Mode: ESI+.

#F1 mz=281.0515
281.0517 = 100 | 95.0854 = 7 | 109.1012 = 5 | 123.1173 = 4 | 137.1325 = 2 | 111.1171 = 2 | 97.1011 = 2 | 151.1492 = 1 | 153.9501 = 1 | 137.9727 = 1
No annotation. Retention 27.4 min.

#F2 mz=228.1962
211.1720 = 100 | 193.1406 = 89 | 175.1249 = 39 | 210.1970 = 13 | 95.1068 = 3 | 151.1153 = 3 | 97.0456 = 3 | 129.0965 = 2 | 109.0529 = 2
Composition C13H26NO2+; not identified further. A better scan would help confirm this. Some main peaks are unassigned, so the spectrum may be mixed. Retention 27.5 min.

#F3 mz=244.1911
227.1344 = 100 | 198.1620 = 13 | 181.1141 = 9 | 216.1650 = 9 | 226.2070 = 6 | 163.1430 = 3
Composition C13H26NO3+; not identified further. A better scan would help confirm this. Some main peaks are unassigned, so the spectrum may be mixed. Retention 27.5 min.

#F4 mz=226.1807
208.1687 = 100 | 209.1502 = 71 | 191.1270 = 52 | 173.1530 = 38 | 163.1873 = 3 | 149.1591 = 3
Composition C13H24NO2+; not identified further. A better scan would help confirm this. Retention 27.6 min.

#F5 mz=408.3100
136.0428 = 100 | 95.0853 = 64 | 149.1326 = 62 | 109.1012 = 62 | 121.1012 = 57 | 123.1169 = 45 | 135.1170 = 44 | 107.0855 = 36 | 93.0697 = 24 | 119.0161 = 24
Fragments with one fitting formula: 149.1326 C11H17+, 135.1170 C10H15+, 123.1169 C9H15+, 121.1012 C9H13+, 109.1012 C8H13+, 107.0855 C8H11+, 95.0853 C7H11+, 93.0697 C7H9+. Retention 27.6 min.

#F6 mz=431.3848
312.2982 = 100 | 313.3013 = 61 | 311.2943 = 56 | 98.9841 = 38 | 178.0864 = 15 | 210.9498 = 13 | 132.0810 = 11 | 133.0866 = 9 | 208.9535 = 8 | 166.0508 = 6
Fragments with one fitting formula: 133.0866 C6H13O3+, 132.0810 C9H10N+. Retention 27.6 min.

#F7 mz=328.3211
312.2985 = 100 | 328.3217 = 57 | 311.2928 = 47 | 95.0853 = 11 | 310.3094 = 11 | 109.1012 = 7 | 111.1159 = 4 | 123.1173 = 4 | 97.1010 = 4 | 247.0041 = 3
Composition C20H42NO2+; not identified further. Retention 27.6 min.

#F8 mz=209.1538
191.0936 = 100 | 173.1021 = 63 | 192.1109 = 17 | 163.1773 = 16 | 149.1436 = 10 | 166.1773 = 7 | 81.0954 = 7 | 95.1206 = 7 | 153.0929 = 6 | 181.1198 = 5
Composition C13H21O2+; not identified further. A better scan would help confirm this. Some main peaks are unassigned, so the spectrum may be mixed. Retention 27.7 min.

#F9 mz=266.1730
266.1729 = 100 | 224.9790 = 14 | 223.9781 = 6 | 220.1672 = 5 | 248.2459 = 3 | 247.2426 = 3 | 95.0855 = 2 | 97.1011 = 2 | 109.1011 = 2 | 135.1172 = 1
Best ion formula, uncertain: C13H25NNaO3+. This ion alone may not settle the call. Retention 27.7 min.

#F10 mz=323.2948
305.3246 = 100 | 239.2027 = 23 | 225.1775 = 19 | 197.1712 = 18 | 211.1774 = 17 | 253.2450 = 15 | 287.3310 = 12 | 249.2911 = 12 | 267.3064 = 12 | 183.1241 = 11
Composition C21H39O2+; not identified further. A better scan would help confirm this. Some main peaks are unassigned, so the spectrum may be mixed. Retention 28.1 min.

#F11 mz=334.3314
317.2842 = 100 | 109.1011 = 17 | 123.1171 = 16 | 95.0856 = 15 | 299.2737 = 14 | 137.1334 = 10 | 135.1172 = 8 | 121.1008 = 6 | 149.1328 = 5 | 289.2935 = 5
Fragments with one fitting formula: 123.1171 C9H15+, 121.1008 C9H13+, 109.1011 C8H13+, 95.0856 C7H11+. Retention 28.3 min.

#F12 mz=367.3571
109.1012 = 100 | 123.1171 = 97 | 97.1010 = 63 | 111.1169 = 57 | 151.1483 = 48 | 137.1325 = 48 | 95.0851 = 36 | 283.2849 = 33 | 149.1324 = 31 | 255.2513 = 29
C24H47O2+; most likely C24H46O2 as [M+H]+. No structure assigned. (p = 0.87). Retention 28.3 min.
Peaks: m/z 95.0851 C7H11+ | m/z 97.1010 C7H13+ | m/z 109.1012 C8H13+ | m/z 111.1169 C8H15+ | m/z 123.1171 C9H15+ | m/z 137.1325 C10H17+ | m/z 149.1324 C11H17+ | m/z 151.1483 C11H19+

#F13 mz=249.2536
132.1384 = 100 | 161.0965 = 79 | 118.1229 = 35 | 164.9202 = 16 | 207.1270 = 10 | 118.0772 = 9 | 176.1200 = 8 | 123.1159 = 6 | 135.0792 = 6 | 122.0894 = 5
Fragments with one fitting formula: 132.1384 C7H18NO+, 118.1229 C6H16NO+. Retention 28.7 min.

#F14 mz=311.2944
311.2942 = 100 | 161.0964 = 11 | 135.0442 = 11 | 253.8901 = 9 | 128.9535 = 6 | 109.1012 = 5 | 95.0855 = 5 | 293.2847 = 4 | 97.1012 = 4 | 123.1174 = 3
C20H39O2+; most likely C20H38O2 as [M+H]+. No structure assigned. Retention 28.9 min.

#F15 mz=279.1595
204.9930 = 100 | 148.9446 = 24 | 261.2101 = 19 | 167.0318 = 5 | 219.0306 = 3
Composition C16H23O4+; not identified further. A better scan would help confirm this. Some main peaks are unassigned, so the spectrum may be mixed. Retention 29.0 min.

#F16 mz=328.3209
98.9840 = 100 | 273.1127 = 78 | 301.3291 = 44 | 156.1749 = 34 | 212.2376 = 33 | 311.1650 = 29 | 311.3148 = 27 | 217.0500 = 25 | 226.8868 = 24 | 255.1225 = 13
Best ion formula, uncertain: C20H42NO2+. Retention 29.2 min.

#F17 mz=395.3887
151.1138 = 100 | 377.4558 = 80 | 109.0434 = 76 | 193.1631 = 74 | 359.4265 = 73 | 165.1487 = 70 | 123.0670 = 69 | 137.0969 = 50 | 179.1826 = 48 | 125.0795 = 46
Composition C26H51O2+; not identified further. A better scan would help confirm this. Some main peaks are unassigned, so the spectrum may be mixed. Retention 29.3 min.

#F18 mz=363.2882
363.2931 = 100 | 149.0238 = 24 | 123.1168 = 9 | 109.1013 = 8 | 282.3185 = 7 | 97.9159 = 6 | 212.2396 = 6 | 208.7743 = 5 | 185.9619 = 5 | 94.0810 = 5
Fragments with one fitting formula: 123.1168 C9H15+, 109.1013 C8H13+. Tentative formulas, best first: C23H39O3+ (score 0.14, explains 43%). Retention 29.3 min.

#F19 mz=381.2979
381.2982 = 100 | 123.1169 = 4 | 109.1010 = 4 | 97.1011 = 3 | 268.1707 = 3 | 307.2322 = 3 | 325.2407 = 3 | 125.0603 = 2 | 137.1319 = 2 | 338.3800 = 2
Best ion formula, uncertain: C21H42NaO4+. A better scan would help confirm this. (p = 0.76). Retention 29.4 min.
Peaks: m/z 97.1011 C7H13+ | m/z 109.1010 C8H13+ | m/z 123.1169 C9H15+ | m/z 125.0603 C7H9O2+ | m/z 137.1319 C10H17+ | m/z 381.2982 C21H42NaO4+ precursor

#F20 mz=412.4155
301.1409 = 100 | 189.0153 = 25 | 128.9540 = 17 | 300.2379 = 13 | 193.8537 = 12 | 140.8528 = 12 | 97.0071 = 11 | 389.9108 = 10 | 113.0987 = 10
Best ion formula, uncertain: C26H54NO2+. Some main peaks are unassigned, so the spectrum may be mixed. Retention 29.5 min.

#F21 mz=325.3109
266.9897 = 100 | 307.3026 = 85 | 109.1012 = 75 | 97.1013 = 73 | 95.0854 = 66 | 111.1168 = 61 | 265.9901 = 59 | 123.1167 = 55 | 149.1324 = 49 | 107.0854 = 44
C21H41O2+; most likely C21H40O2 as [M+H]+. No structure assigned. (p = 0.70). Retention 29.5 min.
Peaks: m/z 95.0854 C7H11+ | m/z 97.1013 C7H13+ | m/z 107.0854 C8H11+ | m/z 109.1012 C8H13+ | m/z 111.1168 C8H15+ | m/z 123.1167 C9H15+ | m/z 149.1324 C11H17+

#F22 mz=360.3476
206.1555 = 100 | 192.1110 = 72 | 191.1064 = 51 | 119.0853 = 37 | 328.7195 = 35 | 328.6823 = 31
Best ion formula, uncertain: C21H46NO3+. A better scan would help confirm this. Retention 29.6 min.

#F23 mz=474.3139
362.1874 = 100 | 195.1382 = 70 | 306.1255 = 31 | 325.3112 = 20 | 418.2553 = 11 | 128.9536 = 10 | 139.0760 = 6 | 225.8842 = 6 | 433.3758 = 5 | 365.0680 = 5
Fragments with one fitting formula: 139.0760 C8H11O2+. Tentative formulas, best first: C28H45NO3P+ (score 0.17, explains 58%). Retention 29.8 min.

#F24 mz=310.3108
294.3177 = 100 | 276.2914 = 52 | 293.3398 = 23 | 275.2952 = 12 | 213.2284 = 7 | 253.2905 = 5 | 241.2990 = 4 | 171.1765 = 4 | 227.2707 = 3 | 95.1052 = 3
Best ion formula, uncertain: C20H40NO+. Retention 29.9 min.

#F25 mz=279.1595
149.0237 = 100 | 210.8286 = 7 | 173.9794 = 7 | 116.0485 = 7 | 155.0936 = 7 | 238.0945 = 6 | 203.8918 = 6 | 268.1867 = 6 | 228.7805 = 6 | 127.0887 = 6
C16H23O4+; most likely C16H22O4 as [M+H]+. No structure assigned. Likely class: Benzene and substituted derivatives. (p = 0.86). Retention 30.0 min.
Possible structures for C16H22O4 [M+H]+ (probability): Diisobutyl phthalate, CC(C)COC(=O)c1ccccc1C(=O)OCC(C)C: 21% | Dibutyl phthalate, CCCCOC(=O)c1ccccc1C(=O)OCCCC: 6% | Octyl hydrogen phthalate, CCCCCCCCOC(=O)c1ccccc1C(=O)O: 6% | none of these: 67%
Peaks: m/z 149.0237 C8H5O3+

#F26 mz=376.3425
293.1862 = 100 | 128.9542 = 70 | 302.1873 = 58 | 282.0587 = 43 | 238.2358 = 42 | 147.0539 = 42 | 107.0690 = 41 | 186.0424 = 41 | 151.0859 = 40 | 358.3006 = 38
Best ion formula, uncertain: C21H46NO4+. A better scan would help confirm this. Retention 30.2 min.

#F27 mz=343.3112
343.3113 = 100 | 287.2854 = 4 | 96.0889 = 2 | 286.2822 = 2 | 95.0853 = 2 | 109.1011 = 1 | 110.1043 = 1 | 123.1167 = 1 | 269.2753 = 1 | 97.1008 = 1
Fragments with one fitting formula: 123.1167 C9H15+, 109.1011 C8H13+, 97.1008 C7H13+, 95.0853 C7H11+. Retention 30.4 min.

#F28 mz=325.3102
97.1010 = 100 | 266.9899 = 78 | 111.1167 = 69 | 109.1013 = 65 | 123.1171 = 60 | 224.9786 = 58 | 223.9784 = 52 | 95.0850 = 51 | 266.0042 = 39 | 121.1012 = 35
Composition C21H41O2+; not identified further. A better scan would help confirm this. (p = 0.95). Retention 30.5 min.
Peaks: m/z 95.0850 C7H11+ | m/z 97.1010 C7H13+ | m/z 109.1013 C8H13+ | m/z 111.1167 C8H15+ | m/z 121.1012 C9H13+ | m/z 123.1171 C9H15+

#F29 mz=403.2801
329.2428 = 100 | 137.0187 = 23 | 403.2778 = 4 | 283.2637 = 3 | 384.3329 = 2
Tentative formulas, best first: C20H39N2O6+ (score 0.75, explains 83%). The first would be C20H38N2O6 as [M+H]+. Assuming C20H39N2O6+: assigned ions: 329.2428 C17H33N2O4+, 137.0187 C2H5N2O5+. Retention 30.7 min.

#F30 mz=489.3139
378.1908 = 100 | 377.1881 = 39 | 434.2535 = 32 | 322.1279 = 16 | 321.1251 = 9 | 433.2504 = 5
Composition C29H46O4P+; not identified further. A better scan would help confirm this. Some main peaks are unassigned, so the spectrum may be mixed. Retention 31.1 min.

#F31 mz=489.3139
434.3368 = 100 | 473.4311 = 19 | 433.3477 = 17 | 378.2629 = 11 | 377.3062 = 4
Composition C29H46O4P+; not identified further. A better scan would help confirm this. Retention 31.1 min.

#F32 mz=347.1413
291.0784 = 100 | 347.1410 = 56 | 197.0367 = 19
Neutral losses: C4H8 to 291.0784. Tentative formulas, best first: C19H24O4P+ (score 0.63, explains 87%); C20H24ClO3+ (score 0.19, explains 87%). The first would be C19H23O4P as [M+H]+. Assuming C19H24O4P+: peaks explained: 291.0784 C15H16O4P+, 197.0367 C9H10O3P+. Retention 31.4 min.

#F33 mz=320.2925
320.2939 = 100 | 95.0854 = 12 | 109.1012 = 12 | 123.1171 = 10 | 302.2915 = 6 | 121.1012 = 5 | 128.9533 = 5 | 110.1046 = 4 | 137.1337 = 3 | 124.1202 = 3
Best ion formula, uncertain: C19H39NNaO+. This ion alone may not settle the call. (p = 0.89). Retention 31.6 min.
Peaks: m/z 95.0854 C7H11+ | m/z 109.1012 C8H13+ | m/z 121.1012 C9H13+ | m/z 123.1171 C9H15+ | m/z 320.2939 C19H39NNaO+ precursor

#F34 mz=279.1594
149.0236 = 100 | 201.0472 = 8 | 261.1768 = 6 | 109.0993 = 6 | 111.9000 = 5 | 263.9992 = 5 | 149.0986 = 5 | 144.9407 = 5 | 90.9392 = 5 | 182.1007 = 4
C16H23O4+; most likely C16H22O4 as [M+H]+. No structure assigned. A better scan would help confirm this. (p = 0.72). Retention 32.2 min.
Possible structures for C16H22O4 [M+H]+ (probability): Octyl hydrogen phthalate, CCCCCCCCOC(=O)c1ccccc1C(=O)O: 17% | Diisobutyl phthalate, CC(C)COC(=O)c1ccccc1C(=O)OCC(C)C: 4% | Dibutyl phthalate, CCCCOC(=O)c1ccccc1C(=O)OCCCC: 4% | none of these: 75%
Peaks: m/z 149.0236 C8H5O3+

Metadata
Species: Homo sapiens
Mass spectrometer: LTQ Orbitrap Velos
Treatment: mock infection (no virus)
Material: primary lung fibroblasts
Method: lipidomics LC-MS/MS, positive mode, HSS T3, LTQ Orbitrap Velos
Time: 36 h
Data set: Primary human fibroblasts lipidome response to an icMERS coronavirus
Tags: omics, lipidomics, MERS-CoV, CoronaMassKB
